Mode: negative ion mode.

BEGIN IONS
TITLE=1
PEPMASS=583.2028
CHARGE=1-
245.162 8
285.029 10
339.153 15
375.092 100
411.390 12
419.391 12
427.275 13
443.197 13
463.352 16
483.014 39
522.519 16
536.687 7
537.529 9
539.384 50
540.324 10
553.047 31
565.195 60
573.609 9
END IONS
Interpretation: Best ion formula, uncertain: C27H35O14-. Some main peaks are unassigned, so the spectrum may be mixed. Retention time: 38.3 min. Collision energy 35.

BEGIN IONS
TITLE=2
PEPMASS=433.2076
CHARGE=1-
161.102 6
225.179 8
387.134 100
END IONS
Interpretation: Best ion formula, uncertain: C20H33O10-. A better scan would help confirm this. Some main peaks are unassigned, so the spectrum may be mixed. Retention time: 38.4 min. Collision energy 35.

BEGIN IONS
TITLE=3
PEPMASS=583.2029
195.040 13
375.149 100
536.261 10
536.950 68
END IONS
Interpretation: Best ion formula, uncertain: C27H35O14-. Retention time: 38.3 min. Collision energy 35.
Peak formulas, by exact mass: m/z 375.149 C13H27O12-

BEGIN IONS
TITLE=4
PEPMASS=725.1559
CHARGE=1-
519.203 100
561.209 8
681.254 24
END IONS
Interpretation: Best ion formula, uncertain: C31H33O20-. A better scan would help confirm this. Retention time: 38.4 min. Collision energy 35.

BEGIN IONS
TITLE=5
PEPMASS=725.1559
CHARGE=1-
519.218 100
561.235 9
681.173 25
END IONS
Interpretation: Best ion formula, uncertain: C31H33O20-. A better scan would help confirm this. Some main peaks are unassigned, so the spectrum may be mixed. Retention time: 38.3 min. Collision energy 35.

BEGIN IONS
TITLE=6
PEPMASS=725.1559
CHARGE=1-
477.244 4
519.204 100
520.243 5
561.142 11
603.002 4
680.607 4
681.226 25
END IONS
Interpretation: Best ion formula, uncertain: C31H33O20-. A better scan would help confirm this. Retention time: 38.3 min. Collision energy 35.
Peak formulas, by exact mass: m/z 561.142 C30H25O11- (loss of CH8O9)

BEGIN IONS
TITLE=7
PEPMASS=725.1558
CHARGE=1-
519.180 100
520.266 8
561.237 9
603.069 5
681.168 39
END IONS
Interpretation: Best ion formula, uncertain: C31H33O20-. A better scan would help confirm this. Some main peaks are unassigned, so the spectrum may be mixed. Retention time: 38.3 min. Collision energy 35.

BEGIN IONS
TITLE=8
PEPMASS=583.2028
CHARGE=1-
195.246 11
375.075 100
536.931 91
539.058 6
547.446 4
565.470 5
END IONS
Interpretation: Best ion formula, uncertain: C27H35O14-. A better scan would help confirm this. Some main peaks are unassigned, so the spectrum may be mixed. Retention time: 38.3 min. Collision energy 35.

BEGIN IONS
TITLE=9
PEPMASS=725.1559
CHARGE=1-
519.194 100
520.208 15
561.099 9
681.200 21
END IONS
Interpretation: Best ion formula, uncertain: C31H33O20-. A better scan would help confirm this. Some main peaks are unassigned, so the spectrum may be mixed. Retention time: 38.4 min. Collision energy 35.

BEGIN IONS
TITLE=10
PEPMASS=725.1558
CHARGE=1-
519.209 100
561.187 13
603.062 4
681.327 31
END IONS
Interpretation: Best ion formula, uncertain: C31H33O20-. A better scan would help confirm this. Some main peaks are unassigned, so the spectrum may be mixed. Retention time: 38.3 min. Collision energy 35.

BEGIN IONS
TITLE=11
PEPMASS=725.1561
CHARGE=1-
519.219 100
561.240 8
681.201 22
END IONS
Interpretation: Best ion formula, uncertain: C31H33O20-. A better scan would help confirm this. Some main peaks are unassigned, so the spectrum may be mixed. Retention time: 38.4 min. Collision energy 35.

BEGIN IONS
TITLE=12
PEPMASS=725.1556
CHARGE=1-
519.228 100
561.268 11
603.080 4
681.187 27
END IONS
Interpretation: Best ion formula, uncertain: C31H33O20-. A better scan would help confirm this. Some main peaks are unassigned, so the spectrum may be mixed. Retention time: 38.3 min. Collision energy 35.

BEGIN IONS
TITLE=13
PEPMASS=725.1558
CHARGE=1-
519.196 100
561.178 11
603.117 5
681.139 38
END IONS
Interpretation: Best ion formula, uncertain: C31H33O20-. A better scan would help confirm this. Some main peaks are unassigned, so the spectrum may be mixed. Retention time: 38.3 min. Collision energy 35.

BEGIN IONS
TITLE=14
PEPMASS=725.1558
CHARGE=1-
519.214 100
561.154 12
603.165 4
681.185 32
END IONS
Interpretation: Best ion formula, uncertain: C31H33O20-. A better scan would help confirm this. Some main peaks are unassigned, so the spectrum may be mixed. Retention time: 38.3 min. Collision energy 35.

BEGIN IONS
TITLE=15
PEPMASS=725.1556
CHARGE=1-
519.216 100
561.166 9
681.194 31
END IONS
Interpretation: Best ion formula, uncertain: C31H33O20-. A better scan would help confirm this. Some main peaks are unassigned, so the spectrum may be mixed. Retention time: 38.3 min. Collision energy 35.

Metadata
Listed for the study as a whole: Petroselinum crispum, blank sample
Acquired on: LTQ-FT (Thermo Fisher Scientific)
Sample metadata: organism: Petroselinum crispum; tissue: shoot; treatment: cultivation shelf grown
Dataset: LC-MS analysis of parsley
Repository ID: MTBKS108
